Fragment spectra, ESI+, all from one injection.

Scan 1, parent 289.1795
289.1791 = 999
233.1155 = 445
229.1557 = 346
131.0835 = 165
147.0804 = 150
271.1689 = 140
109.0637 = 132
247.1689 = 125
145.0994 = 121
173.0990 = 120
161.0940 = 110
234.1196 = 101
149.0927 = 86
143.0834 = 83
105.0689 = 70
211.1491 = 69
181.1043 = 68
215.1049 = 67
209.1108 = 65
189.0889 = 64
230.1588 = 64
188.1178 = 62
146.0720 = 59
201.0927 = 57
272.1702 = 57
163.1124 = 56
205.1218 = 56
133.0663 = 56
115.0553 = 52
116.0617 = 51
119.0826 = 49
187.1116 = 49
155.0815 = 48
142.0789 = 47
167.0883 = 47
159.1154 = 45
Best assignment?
Composition C18H25O3+; not identified further. This scan alone may not settle the call. It comes off at 171 s.

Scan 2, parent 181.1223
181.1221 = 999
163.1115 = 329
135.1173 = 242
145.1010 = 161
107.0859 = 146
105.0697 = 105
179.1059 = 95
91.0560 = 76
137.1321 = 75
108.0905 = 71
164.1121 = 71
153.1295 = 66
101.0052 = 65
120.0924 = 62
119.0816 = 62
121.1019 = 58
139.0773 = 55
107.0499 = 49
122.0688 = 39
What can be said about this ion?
Likely Dihydroactinidiolide, CC1(C)CCCC2(C)OC(=O)C=C12 (C11H16O2, [M+H]+). It comes off at 192 s.
Annotated peaks: 181.1221 precursor | 163.1115 C11H15O+ (H2O lost) | 145.1010 C11H13+ (2 H2O lost) | 137.1321 C10H17+ (CO2 lost) | 135.1173 C10H15+ (CH2O2 lost) | 121.1019 C9H13+ (C2H4O2 lost) | 120.0924 C9H12+• | 107.0859 C8H11+ (C3H6O2 lost) | 107.0499 C7H7O+ (C4H10O lost) | 105.0697 C8H9+ (C3H8O2 lost)
Chance of each structure for C11H16O2 [M+H]+: 72% Dihydroactinidiolide, CC1(C)CCCC2(C)OC(=O)C=C12 | 6% 3,6,6-trimethyl-4,5,7,7a-tetrahydro-1-benzofuran-2-one, CC1=C2CCC(C)(C)CC2OC1=O | 5% 3,4-dimethyl-1-oxaspiro[4.5]dec-3-en-2-one, CC1=C(C)C2(CCCCC2)OC1=O | 17% other

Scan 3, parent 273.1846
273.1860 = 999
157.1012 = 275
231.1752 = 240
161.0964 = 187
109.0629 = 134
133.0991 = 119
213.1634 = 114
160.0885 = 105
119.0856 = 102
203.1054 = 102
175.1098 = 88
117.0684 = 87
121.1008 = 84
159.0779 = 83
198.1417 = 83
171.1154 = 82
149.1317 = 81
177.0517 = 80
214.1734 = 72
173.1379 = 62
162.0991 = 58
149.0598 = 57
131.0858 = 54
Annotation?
Best ion formula, uncertain: C18H25O2+. It comes off at 199 s.
Annotated peaks: 273.1860 precursor | 231.1752 C16H23O+ (C2H2O lost) | 213.1634 C16H21+ (C2H4O2 lost) | 203.1054 C13H15O2+ (C5H10 lost) | 161.0964 C11H13O+ (C7H12O lost) | 160.0885 C11H12O+• | 157.1012 C12H13+ (C6H12O2 lost) | 149.1317 C11H17+ (C7H8O2 lost) | 149.0598 C9H9O2+ (C9H16 lost) | 131.0858 C10H11+ (C8H14O2 lost) | 121.1008 C9H13+ (C9H12O2 lost) | 119.0856 C9H11+ (C9H14O2 lost)

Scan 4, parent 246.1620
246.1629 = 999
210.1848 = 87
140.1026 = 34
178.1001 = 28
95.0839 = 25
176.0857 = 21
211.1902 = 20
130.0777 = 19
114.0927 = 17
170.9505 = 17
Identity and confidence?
Best ion formula, uncertain: C13H25ClNO+. It comes off at 245 s.

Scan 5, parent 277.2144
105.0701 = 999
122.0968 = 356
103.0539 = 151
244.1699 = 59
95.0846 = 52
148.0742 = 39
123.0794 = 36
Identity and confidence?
C18H29O2+; most likely C18H28O2 as [M+H]+. No structure assigned. This scan alone may not settle the call. It comes off at 246 s.
Annotated peaks: 105.0701 C8H9+ (C10H20O2 lost) | 103.0539 C8H7+ (C10H22O2 lost) | 95.0846 C7H11+ (C11H18O2 lost)
Chance of each structure for C18H28O2 [M+H]+: 33% Phenethyl decanoate, CCCCCCCCCC(=O)OCCc1ccccc1 | 67% other

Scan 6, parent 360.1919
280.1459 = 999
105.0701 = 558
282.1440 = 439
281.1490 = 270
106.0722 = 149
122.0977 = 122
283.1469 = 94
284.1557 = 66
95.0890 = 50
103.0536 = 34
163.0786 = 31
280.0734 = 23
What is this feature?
Best ion formula, uncertain: C22H27NNaO2+. This ion alone may not settle the call. It comes off at 247 s.
Annotated peaks: 280.1459 C19H20O2+• | 105.0701 C8H9+

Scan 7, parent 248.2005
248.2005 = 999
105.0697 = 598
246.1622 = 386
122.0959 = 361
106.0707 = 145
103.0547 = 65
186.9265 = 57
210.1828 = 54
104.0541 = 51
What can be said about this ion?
Small ions: 122.0959 C8H12N+, 105.0697 C8H9+, 103.0547 C8H7+. It comes off at 262 s.

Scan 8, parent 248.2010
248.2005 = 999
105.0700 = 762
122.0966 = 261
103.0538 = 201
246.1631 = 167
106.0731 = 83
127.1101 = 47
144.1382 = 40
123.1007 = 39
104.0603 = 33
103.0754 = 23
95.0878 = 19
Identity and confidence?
Tentatively N-(2-phenylethyl)octanamide, CCCCCCCC(=O)NCCc1ccccc1 (C16H25NO, [M+H]+). It comes off at 263 s.
Annotated peaks: 248.2005 precursor | 144.1382 C8H18NO+ (C8H8 lost) | 122.0966 C8H12N+ (C8H14O lost) | 105.0700 C8H9+ (C8H17NO lost) | 103.0538 C8H7+ (C8H19NO lost)
Chance of each structure for C16H25NO [M+H]+: 55% N-(2-phenylethyl)octanamide, CCCCCCCC(=O)NCCc1ccccc1 | 45% other

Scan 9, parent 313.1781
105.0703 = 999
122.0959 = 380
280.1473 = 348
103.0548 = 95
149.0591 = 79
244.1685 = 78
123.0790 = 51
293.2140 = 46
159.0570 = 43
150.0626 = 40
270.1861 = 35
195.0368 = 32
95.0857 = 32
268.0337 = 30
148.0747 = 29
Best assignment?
Best ion formula, uncertain: C18H26NaO3+. This ion alone may not settle the call. It comes off at 268 s.
Annotated peaks: 149.0591 C9H9O2+ (C9H17NaO lost) | 123.0790 C6H12NaO+ (C12H14O2 lost) | 105.0703 C8H9+ | 103.0548 C8H7+

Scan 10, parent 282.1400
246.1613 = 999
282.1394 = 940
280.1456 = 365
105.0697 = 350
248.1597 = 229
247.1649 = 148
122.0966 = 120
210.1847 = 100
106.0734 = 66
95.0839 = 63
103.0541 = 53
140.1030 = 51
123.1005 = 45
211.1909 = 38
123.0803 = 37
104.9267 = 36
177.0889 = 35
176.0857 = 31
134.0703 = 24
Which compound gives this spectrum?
Unknown. It comes off at 270 s.

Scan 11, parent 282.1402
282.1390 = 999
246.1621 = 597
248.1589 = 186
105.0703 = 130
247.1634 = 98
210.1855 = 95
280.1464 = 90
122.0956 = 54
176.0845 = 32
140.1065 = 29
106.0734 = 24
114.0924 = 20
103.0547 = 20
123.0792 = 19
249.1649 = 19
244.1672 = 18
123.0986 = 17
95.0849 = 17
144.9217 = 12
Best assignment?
Precursor loses HCl to 246.1621. It comes off at 272 s.

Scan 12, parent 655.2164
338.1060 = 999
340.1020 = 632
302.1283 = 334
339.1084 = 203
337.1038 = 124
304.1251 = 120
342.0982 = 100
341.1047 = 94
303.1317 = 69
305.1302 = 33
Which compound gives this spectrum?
Candidate ion formulas, none certain: C23H40N2NaO18+ (100% of fragment height). It comes off at 272 s.

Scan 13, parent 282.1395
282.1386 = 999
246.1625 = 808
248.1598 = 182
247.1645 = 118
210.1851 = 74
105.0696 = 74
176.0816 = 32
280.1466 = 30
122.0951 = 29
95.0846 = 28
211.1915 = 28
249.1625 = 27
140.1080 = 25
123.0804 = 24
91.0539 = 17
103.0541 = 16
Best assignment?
Precursor loses HCl to 246.1625. It comes off at 275 s.

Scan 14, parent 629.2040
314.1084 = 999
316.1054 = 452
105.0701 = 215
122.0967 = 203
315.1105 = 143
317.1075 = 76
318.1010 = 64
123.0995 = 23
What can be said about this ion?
Small ions: 122.0967 C8H12N+, 105.0701 C8H9+. It comes off at 286 s.

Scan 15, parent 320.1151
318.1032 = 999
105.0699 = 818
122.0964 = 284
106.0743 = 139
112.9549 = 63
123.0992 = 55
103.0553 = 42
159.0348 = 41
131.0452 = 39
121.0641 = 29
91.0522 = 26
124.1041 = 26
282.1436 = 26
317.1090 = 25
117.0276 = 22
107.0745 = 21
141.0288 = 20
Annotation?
Small ions: 122.0964 C8H12N+, 105.0699 C8H9+. It comes off at 286 s.

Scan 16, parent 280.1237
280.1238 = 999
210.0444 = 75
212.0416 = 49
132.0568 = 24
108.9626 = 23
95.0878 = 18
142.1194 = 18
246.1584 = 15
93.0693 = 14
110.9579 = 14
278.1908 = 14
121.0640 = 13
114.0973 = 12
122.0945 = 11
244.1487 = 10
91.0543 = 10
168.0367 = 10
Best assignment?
Unassigned. It comes off at 287 s.

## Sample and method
Source: Cyanobacteria
Instrument: maXis
Dataset: Cyanobacteria Plate 32 33 34
Tags: cyanobacterial extracts
